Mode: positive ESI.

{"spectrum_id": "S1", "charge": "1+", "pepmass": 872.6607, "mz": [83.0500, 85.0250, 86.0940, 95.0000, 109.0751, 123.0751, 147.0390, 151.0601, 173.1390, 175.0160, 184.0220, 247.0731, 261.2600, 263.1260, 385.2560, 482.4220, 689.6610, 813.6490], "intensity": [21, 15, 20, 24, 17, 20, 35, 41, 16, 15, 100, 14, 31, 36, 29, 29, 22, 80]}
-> No confident match or formula. Retention time: 31.8 min.

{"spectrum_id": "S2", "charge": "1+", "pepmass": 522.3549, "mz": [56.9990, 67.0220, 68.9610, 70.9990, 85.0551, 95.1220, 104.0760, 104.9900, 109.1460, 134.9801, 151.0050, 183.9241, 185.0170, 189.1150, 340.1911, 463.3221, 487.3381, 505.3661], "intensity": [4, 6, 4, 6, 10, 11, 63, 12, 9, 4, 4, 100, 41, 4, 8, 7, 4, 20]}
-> Composition C26H53NO7P+; not identified further. This scan alone may not settle the call. Some main peaks are unassigned, so the spectrum may be mixed. Retention time: 31.8 min.

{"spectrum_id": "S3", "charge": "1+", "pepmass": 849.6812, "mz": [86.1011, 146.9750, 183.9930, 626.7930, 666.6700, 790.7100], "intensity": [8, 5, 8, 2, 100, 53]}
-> Composition C48H95N2NaO6P+; not identified further. This scan alone may not settle the call. Retention time: 31.8 min.

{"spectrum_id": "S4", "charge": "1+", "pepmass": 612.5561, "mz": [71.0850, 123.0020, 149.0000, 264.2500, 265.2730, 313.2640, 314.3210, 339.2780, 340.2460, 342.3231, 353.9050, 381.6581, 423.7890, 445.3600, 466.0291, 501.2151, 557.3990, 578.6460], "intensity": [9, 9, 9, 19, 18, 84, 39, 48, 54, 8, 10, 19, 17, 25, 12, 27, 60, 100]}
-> Best ion formula, uncertain: C37H74NO5+. Some main peaks are unassigned, so the spectrum may be mixed. Retention time: 31.8 min.

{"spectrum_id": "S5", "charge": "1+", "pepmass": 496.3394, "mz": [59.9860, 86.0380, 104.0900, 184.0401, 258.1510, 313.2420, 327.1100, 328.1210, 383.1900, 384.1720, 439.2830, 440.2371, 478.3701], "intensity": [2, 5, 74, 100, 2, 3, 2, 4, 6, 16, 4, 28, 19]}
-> Best ion formula, uncertain: C24H51NO7P+. This scan alone may not settle the call. Retention time: 31.8 min.

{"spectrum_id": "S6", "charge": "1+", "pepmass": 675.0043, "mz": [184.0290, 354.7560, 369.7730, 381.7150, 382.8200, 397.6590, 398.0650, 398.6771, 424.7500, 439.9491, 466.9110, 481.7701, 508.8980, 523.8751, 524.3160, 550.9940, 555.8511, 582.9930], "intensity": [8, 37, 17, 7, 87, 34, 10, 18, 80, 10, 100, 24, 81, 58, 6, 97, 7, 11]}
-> Likely inorganic or metal-containing ion. Retention time: 31.8 min.

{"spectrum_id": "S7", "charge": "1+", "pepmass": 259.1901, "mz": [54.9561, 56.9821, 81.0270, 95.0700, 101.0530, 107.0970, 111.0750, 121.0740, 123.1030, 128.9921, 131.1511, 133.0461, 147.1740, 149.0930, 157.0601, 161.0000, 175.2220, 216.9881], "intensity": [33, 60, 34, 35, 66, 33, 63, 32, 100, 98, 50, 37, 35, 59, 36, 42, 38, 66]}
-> Unassigned. Retention time: 31.9 min.

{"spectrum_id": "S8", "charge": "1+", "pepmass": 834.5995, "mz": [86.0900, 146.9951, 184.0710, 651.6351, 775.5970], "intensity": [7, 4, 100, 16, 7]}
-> Best ion formula, uncertain: C48H85NO8P+. Retention time: 31.8 min.

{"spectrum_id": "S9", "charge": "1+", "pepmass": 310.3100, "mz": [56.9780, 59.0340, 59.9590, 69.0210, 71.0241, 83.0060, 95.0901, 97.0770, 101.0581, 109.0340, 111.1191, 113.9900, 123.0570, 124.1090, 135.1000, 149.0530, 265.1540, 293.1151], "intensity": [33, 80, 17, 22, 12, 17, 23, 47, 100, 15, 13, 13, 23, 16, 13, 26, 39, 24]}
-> Unassigned. Retention time: 31.8 min.

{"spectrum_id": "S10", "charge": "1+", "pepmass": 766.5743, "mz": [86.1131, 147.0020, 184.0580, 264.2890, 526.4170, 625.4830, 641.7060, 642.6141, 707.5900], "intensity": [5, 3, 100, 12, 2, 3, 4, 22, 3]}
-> Best ion formula, uncertain: C44H81NO7P+. Retention time: 31.8 min.

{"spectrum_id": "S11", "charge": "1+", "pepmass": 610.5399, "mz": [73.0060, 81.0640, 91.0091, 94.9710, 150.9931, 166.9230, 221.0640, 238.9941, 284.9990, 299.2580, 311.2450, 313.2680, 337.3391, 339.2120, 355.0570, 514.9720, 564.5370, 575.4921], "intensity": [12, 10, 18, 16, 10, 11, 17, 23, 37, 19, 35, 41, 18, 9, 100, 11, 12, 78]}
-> Best ion formula, uncertain: C37H72NO5+. Retention time: 31.8 min.

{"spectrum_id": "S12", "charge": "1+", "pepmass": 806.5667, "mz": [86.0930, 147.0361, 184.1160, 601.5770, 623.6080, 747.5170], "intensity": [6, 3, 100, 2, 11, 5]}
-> Best ion formula, uncertain: C44H82NNaO8P+. Some main peaks are unassigned, so the spectrum may be mixed. Retention time: 31.8 min.

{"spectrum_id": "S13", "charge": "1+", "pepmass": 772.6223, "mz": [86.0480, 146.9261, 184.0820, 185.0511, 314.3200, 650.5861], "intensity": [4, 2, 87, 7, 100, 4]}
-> Best ion formula, uncertain: C44H87NO7P+. Retention time: 31.9 min.

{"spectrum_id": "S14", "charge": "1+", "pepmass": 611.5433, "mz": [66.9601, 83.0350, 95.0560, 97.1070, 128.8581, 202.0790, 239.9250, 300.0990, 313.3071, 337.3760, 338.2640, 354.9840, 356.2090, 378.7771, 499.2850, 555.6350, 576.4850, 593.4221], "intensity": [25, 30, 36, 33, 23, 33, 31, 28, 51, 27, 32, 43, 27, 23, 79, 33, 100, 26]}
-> Best ion formula, uncertain: C37H72NO5+. What was isolated is the M+1 isotope of that ion. Retention time: 31.9 min.

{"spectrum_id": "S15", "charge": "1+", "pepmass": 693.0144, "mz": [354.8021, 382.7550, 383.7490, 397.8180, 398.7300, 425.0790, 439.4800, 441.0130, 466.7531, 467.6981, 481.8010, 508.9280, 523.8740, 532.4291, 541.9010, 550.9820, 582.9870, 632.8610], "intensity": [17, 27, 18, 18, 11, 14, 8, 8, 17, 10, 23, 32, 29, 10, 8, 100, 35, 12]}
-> Likely inorganic or metal-containing ion. Retention time: 31.8 min.

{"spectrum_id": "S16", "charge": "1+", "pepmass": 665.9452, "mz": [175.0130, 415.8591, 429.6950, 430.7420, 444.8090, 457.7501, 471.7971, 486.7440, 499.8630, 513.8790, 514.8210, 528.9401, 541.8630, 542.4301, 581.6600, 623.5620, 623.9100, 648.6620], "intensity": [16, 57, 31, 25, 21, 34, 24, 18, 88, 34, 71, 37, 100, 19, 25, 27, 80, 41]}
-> Likely inorganic or metal-containing ion. Retention time: 31.9 min.

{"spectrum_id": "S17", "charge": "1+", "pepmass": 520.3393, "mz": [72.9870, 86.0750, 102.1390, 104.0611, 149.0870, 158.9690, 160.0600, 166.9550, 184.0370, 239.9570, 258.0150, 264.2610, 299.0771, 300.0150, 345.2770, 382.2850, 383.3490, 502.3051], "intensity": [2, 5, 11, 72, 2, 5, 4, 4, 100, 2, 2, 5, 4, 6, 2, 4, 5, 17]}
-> Ion C26H51NO7P+, likely [M+H]+ of C26H50NO7P; structure open. Likely class: Glycerophospholipids. This scan alone may not settle the call. Retention time: 31.8 min.
Peak formulas, by exact mass: m/z 104.0611 C8H8+• | m/z 158.9690 CH4O7P+ | m/z 160.0600 C6H10NO4+ | m/z 184.0370 C4H11NO5P+ | m/z 502.3051 C26H47O7P+•

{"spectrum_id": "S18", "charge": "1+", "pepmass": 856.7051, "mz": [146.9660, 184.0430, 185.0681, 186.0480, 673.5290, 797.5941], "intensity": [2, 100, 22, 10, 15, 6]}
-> A weak lead: PC O-42:3, C50H96NO7P, [M+H]+. What was isolated is the M+2 isotope of that ion. Retention time: 31.8 min.

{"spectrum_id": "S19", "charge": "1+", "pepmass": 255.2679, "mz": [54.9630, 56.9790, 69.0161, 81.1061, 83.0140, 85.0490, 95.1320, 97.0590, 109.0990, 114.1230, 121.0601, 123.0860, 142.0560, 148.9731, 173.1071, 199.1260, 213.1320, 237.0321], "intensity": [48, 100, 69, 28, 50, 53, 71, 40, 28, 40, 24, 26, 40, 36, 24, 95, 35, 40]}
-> Unknown. Retention time: 31.8 min.

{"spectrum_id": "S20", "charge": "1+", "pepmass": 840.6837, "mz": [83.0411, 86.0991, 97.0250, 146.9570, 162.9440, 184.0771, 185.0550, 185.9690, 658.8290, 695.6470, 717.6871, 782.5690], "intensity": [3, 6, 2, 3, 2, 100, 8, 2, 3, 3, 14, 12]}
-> Best ion formula, uncertain: C49H95NO7P+. Retention time: 31.8 min.

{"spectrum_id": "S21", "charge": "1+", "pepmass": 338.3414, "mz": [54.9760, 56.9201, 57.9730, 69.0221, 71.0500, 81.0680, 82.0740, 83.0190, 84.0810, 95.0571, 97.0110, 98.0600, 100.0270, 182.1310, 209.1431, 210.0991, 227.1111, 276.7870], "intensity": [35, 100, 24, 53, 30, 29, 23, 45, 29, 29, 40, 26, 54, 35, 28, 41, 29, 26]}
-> No annotation. Retention time: 31.9 min.

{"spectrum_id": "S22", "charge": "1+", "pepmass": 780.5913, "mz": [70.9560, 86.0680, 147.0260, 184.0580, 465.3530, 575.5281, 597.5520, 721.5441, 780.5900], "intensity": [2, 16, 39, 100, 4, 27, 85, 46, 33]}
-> Best ion formula, uncertain: C45H83NO7P+. This scan alone may not settle the call. Retention time: 31.8 min.

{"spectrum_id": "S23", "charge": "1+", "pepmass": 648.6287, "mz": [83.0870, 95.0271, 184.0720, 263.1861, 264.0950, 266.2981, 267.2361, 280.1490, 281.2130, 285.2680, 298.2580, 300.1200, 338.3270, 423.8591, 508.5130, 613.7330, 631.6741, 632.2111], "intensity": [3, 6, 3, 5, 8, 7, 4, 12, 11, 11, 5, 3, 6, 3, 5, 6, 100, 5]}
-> Best ion formula, uncertain: C42H82NO3+. This scan alone may not settle the call. Some main peaks are unassigned, so the spectrum may be mixed. Retention time: 31.8 min.

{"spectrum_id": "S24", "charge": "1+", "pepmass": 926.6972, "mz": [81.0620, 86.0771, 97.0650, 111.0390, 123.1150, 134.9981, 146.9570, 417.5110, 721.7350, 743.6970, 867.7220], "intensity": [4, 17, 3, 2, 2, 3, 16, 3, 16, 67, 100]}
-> Best ion formula, uncertain: C54H98NNaO7P+. Another ion of the same compound would help confirm this. Retention time: 31.8 min.

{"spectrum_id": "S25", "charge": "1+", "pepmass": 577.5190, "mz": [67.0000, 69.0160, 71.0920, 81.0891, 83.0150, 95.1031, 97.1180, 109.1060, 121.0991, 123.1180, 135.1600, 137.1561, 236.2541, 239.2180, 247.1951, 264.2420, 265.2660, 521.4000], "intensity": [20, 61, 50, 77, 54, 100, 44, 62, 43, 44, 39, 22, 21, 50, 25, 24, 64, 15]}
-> Best ion formula, uncertain: C37H69O4+. Retention time: 31.8 min.

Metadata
Source: Homo sapiens
MS platform: Orbitrap Eclipse
Material: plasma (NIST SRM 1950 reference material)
Method: MS/MS in quadrupole linear ion trap
Title: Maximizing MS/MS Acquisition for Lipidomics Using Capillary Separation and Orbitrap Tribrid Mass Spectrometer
